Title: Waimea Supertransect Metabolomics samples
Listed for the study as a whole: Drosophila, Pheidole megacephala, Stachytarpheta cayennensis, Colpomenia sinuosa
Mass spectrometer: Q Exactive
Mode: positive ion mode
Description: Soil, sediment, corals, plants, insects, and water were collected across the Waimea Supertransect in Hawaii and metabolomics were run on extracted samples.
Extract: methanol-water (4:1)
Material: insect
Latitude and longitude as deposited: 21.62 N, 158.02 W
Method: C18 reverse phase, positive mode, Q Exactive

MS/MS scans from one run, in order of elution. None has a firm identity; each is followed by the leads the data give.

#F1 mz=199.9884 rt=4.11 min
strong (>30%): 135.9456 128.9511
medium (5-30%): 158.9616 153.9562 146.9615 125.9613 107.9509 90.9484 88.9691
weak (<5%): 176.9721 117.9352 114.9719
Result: Likely inorganic or metal-containing ion. (p = 0.80)

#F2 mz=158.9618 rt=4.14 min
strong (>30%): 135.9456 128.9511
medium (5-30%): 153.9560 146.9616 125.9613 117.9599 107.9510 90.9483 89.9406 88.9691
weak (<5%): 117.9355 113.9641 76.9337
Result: Likely inorganic or metal-containing ion. (p = 0.80)

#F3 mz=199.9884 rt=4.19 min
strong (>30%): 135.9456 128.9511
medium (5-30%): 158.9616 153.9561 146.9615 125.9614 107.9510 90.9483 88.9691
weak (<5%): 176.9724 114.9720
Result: Likely inorganic or metal-containing ion. (p = 0.80)

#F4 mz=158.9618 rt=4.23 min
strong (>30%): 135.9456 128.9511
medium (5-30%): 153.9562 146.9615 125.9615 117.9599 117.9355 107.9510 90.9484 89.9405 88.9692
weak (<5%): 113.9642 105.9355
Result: Likely inorganic or metal-containing ion. (p = 0.80)

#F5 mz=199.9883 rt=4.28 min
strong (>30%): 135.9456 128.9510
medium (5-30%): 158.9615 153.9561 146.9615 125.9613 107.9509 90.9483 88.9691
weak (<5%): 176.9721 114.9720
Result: Likely inorganic or metal-containing ion. (p = 0.80)

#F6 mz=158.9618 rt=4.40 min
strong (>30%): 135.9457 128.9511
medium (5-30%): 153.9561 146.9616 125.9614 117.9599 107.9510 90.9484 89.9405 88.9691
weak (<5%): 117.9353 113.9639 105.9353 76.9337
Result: Likely inorganic or metal-containing ion. (p = 0.80)

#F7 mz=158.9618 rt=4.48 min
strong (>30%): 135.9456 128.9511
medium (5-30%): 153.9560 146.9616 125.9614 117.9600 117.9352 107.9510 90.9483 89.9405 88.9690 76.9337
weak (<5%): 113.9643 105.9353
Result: Likely inorganic or metal-containing ion. (p = 0.80)

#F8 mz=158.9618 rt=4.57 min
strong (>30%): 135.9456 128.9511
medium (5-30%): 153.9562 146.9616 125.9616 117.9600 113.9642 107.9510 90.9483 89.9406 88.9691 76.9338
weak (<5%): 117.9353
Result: Likely inorganic or metal-containing ion. (p = 0.80)

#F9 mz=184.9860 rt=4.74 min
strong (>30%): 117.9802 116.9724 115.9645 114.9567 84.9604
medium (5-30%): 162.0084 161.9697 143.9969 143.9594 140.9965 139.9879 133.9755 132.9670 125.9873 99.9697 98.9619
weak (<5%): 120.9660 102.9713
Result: Likely inorganic or metal-containing ion. (p = 0.80)

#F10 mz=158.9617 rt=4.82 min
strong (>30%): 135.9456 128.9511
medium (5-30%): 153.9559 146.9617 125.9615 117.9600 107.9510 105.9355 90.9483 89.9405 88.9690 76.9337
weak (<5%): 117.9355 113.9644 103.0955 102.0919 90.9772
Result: Likely inorganic or metal-containing ion. (p = 0.80)

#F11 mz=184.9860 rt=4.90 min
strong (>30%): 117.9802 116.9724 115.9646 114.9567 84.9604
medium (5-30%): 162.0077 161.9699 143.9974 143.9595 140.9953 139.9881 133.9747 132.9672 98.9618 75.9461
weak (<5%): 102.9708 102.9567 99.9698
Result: Likely inorganic or metal-containing ion. (p = 0.80)

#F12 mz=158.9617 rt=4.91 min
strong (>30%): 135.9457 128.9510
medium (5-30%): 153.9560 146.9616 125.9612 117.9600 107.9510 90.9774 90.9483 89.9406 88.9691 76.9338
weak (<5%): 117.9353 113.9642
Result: Likely inorganic or metal-containing ion. (p = 0.80)

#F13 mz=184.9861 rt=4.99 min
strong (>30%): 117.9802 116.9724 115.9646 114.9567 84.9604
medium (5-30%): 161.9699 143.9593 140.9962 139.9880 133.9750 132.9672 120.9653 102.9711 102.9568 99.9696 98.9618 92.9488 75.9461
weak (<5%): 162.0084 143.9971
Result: Likely inorganic or metal-containing ion. (p = 0.80)

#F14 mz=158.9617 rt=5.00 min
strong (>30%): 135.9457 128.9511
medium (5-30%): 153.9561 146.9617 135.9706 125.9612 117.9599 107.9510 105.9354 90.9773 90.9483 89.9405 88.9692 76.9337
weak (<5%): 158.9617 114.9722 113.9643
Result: Likely inorganic or metal-containing ion. (p = 0.80)

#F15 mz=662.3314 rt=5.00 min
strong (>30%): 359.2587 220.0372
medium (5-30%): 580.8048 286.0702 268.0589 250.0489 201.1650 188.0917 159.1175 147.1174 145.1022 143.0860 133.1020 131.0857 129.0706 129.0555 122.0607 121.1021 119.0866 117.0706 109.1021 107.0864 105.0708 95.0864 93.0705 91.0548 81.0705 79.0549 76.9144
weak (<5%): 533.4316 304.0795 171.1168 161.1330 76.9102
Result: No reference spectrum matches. Ranked ion formulas (unconfirmed): C31H53NO12P+ (95% of fragment height); C36H49NNaO9+ (91% of fragment height). Low-mass fragments fit 131.0857 C10H11+, 93.0705 C7H9+, 91.0548 C7H7+, 81.0705 C6H9+, 79.0549 C6H7+.

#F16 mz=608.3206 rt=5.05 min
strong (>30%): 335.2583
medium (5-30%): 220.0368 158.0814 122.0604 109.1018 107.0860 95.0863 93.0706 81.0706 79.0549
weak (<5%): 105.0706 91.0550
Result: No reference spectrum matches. No formula scored well. Low-mass fragments fit 122.0604 C7H8NO+, 95.0863 C7H11+, 93.0706 C7H9+, 81.0706 C6H9+, 79.0549 C6H7+.
